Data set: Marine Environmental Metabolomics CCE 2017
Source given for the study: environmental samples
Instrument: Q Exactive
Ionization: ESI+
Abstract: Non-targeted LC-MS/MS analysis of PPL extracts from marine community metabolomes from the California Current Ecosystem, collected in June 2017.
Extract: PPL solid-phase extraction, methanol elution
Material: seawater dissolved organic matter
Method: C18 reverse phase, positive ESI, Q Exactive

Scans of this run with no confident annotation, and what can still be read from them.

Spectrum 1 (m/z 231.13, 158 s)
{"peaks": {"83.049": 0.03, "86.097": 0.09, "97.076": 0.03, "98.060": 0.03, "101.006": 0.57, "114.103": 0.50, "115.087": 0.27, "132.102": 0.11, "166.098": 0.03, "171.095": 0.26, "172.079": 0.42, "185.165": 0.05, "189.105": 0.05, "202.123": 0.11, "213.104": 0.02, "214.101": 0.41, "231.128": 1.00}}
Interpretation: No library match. Formula: undetermined. Small ions: 132.102 C6H14NO2+, 86.097 C5H12N+. Commonly read as 86.097 (leucine or isoleucine immonium), though other structures fit.

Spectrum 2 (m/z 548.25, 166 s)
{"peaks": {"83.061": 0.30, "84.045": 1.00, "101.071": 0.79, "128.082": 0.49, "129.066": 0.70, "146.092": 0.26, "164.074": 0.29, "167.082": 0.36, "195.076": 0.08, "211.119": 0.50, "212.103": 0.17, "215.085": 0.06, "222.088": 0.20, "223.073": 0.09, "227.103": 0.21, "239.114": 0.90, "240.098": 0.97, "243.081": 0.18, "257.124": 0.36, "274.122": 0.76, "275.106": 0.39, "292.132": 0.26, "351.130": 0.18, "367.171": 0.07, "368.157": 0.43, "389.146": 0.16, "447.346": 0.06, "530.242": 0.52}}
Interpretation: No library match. Formula: undetermined. Small ions: 146.092 C5H12N3O2+, 129.066 C5H9N2O2+, 128.082 C5H10N3O+, 101.071 C4H9N2O+, 84.045 C4H6NO+, 83.061 C4H7N2+. Commonly read as 84.045 (glutamate or glutamine fragment), though other structures fit.

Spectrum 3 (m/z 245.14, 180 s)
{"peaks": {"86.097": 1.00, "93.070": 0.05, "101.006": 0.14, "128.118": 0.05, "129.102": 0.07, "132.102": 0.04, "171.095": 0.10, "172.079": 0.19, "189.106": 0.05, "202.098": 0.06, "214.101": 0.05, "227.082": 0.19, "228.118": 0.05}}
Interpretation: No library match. Formula: undetermined. Small ions: 93.070 C7H9+, 86.097 C5H12N+. Commonly read as 86.097 (leucine or isoleucine immonium), though other structures fit.

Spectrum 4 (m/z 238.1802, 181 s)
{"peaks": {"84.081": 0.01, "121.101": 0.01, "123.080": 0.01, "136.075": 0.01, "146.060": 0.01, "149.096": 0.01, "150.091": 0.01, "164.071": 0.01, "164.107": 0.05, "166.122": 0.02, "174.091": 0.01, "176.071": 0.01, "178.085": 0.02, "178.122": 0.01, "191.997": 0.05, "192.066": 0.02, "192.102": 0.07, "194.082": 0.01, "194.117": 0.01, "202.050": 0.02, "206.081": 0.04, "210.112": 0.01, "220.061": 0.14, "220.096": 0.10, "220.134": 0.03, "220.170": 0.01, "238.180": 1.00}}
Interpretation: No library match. Formula: undetermined. Small ions: 164.107 C10H14NO+, 149.096 C10H13O+, 121.101 C9H13+.

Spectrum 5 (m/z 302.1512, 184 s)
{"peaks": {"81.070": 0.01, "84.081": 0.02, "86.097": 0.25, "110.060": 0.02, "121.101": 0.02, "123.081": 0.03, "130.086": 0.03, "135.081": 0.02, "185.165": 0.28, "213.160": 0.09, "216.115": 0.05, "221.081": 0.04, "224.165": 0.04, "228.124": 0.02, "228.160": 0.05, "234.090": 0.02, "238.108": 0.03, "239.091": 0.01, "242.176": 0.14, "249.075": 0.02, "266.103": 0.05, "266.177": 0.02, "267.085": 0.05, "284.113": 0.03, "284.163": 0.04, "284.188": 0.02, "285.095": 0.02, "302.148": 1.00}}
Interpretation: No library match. Formula: undetermined. Small ions: 135.081 C9H11O+, 130.086 C6H12NO2+, 123.081 C8H11O+, 121.101 C9H13+, 110.060 C6H8NO+, 86.097 C5H12N+, 84.081 C5H10N+, 81.070 C6H9+. Commonly read as 86.097 (leucine or isoleucine immonium), though other structures fit.

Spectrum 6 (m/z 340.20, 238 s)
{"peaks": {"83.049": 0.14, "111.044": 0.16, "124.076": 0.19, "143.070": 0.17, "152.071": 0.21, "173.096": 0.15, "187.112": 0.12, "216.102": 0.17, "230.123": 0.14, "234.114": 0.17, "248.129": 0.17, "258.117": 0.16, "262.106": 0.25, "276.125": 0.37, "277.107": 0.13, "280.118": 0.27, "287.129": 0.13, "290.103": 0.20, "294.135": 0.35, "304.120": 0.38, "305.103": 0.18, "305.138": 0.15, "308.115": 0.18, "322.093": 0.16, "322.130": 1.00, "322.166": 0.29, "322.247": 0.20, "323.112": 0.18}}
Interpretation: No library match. Formula: undetermined. Small ions: 152.071 C8H10NO2+, 124.076 C7H10NO+, 111.044 C6H7O2+, 83.049 C5H7O+.

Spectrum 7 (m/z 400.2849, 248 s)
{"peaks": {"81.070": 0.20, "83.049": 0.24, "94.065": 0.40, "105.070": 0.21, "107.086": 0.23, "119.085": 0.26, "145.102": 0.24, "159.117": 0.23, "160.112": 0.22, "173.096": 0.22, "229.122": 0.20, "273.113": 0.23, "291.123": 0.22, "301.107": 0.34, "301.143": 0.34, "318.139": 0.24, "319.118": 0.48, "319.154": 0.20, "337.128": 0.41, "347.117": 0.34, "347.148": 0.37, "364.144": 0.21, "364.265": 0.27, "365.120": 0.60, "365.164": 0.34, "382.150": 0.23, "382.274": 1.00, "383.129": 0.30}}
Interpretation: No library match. Formula: undetermined. Small ions: 160.112 C11H14N+, 119.085 C9H11+, 107.086 C8H11+, 105.070 C8H9+, 94.065 C6H8N+, 83.049 C5H7O+, 81.070 C6H9+.

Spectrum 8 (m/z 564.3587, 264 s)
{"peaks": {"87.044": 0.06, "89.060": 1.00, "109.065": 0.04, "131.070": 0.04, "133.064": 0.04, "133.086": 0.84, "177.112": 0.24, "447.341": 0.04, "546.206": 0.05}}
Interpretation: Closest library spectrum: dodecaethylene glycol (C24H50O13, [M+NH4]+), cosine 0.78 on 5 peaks; too weak to name it. Formula: undetermined. Small ions: 89.060 C4H9O2+, 87.044 C4H7O2+. Commonly read as 89.060 (polyethylene glycol unit), though other structures fit.

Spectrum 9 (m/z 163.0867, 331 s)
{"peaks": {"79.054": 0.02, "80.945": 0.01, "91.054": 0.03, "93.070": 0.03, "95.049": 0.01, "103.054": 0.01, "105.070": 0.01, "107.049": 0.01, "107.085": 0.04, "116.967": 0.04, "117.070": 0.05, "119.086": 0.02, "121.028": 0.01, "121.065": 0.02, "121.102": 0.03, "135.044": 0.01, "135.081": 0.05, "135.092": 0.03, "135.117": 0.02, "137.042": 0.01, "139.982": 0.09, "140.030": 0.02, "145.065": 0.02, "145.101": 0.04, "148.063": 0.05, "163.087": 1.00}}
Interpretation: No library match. Formula: undetermined. Small ions: 135.092 C8H11N2+, 135.081 C9H11O+, 121.065 C8H9O+, 119.086 C9H11+, 117.070 C9H9+, 107.085 C8H11+, 107.049 C7H7O+, 105.070 C8H9+, 103.054 C8H7+, 95.049 C6H7O+, 93.070 C7H9+, 91.054 C7H7+, 79.054 C6H7+. Commonly read as 91.054 (benzyl or tropylium), though other structures fit.

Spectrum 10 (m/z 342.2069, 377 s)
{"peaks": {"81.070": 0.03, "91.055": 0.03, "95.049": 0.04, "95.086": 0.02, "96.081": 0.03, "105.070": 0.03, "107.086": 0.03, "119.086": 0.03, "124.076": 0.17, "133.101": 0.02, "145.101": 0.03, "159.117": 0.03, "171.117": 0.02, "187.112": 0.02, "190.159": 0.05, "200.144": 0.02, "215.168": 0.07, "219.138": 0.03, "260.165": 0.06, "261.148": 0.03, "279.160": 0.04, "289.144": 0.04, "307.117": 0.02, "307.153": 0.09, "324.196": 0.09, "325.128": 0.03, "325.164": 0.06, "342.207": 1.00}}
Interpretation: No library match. Formula: undetermined. Small ions: 171.117 C13H15+, 124.076 C7H10NO+, 119.086 C9H11+, 107.086 C8H11+, 105.070 C8H9+, 96.081 C6H10N+, 95.086 C7H11+, 95.049 C6H7O+, 91.055 C7H7+, 81.070 C6H9+. Commonly read as 91.055 (benzyl or tropylium), though other structures fit.

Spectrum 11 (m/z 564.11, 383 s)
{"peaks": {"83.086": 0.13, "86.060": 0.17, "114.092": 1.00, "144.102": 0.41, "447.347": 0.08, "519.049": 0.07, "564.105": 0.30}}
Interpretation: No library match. Formula: undetermined. Small ions: 144.102 C7H14NO2+, 114.092 C6H12NO+, 86.060 C4H8NO+, 83.086 C6H11+.

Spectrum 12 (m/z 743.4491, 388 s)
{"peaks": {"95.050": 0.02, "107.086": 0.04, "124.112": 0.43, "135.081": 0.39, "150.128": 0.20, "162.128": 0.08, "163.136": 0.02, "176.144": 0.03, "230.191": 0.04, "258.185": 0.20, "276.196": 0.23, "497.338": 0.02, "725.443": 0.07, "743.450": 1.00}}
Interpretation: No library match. Formula: undetermined. Small ions: 162.128 C11H16N+, 150.128 C10H16N+, 135.081 C9H11O+, 124.112 C8H14N+, 107.086 C8H11+.

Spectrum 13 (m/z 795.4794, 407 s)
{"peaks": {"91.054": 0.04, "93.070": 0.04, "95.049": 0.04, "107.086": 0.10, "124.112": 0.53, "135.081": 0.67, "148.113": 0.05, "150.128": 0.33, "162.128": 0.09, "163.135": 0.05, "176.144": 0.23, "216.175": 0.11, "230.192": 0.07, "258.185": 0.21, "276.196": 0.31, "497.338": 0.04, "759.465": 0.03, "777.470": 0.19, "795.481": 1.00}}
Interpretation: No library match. Formula: undetermined. Small ions: 162.128 C11H16N+, 150.128 C10H16N+, 148.113 C10H14N+, 135.081 C9H11O+, 124.112 C8H14N+, 107.086 C8H11+, 95.049 C6H7O+, 93.070 C7H9+, 91.054 C7H7+.

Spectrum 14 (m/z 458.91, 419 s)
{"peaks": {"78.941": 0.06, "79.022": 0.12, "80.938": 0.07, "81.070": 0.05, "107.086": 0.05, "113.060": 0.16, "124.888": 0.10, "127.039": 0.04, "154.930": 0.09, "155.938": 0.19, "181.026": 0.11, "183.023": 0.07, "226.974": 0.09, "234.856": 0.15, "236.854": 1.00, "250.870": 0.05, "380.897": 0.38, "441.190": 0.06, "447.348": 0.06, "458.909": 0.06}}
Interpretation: Likely inorganic or metal-containing ion.

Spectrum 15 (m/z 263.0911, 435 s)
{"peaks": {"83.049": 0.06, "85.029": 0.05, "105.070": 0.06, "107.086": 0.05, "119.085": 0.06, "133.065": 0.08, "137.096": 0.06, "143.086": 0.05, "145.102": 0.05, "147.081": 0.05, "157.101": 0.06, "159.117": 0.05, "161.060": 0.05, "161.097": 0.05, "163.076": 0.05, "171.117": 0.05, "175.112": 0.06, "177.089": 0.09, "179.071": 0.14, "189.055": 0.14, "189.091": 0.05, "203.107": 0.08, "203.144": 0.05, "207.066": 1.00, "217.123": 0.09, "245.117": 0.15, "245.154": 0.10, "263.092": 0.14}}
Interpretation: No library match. Formula: undetermined. Small ions: 137.096 C9H13O+, 119.085 C9H11+, 105.070 C8H9+, 85.029 C4H5O2+, 83.049 C5H7O+.

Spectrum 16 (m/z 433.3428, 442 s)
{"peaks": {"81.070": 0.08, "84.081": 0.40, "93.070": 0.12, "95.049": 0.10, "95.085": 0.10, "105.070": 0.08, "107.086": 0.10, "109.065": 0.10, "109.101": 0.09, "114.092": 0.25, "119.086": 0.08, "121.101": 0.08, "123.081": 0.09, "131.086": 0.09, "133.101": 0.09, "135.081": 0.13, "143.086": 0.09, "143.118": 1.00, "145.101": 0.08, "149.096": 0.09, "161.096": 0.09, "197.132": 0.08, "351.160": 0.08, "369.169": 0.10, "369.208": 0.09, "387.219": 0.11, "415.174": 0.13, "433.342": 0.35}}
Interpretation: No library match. Formula: undetermined. Small ions: 149.096 C10H13O+, 143.118 C7H15N2O+, 143.086 C11H11+, 135.081 C9H11O+, 131.086 C10H11+, 123.081 C8H11O+, 121.101 C9H13+, 119.086 C9H11+, 114.092 C6H12NO+, 109.101 C8H13+, 109.065 C7H9O+, 107.086 C8H11+, 105.070 C8H9+, 95.085 C7H11+, 95.049 C6H7O+, 93.070 C7H9+, 84.081 C5H10N+, 81.070 C6H9+. Commonly read as 84.081 (lysine or pipecolate immonium), though other structures fit.

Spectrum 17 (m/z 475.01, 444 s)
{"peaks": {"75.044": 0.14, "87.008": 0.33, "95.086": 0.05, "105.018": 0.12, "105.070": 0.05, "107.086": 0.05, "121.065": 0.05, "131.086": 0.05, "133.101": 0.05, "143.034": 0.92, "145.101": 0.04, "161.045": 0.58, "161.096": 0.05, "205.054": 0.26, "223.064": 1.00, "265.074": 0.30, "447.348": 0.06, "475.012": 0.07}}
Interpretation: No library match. Formula: undetermined. Small ions: 161.045 C6H9O5+, 143.034 C6H7O4+, 131.086 C10H11+, 121.065 C8H9O+, 107.086 C8H11+, 105.070 C8H9+, 105.018 C3H5O4+, 87.008 C3H3O3+, 75.044 C3H7O2+.

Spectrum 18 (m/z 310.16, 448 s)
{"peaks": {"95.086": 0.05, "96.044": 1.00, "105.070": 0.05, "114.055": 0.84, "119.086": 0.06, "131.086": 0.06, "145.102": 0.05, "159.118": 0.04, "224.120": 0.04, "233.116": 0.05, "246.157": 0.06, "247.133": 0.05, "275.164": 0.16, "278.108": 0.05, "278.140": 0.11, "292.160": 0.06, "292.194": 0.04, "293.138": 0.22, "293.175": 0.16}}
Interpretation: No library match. Formula: undetermined. Small ions: 131.086 C10H11+, 119.086 C9H11+, 114.055 C5H8NO2+, 105.070 C8H9+, 96.044 C5H6NO+.

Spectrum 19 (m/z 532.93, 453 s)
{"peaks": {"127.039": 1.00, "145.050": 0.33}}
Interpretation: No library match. Formula: undetermined. Small ions: 145.050 C6H9O4+, 127.039 C6H7O3+.
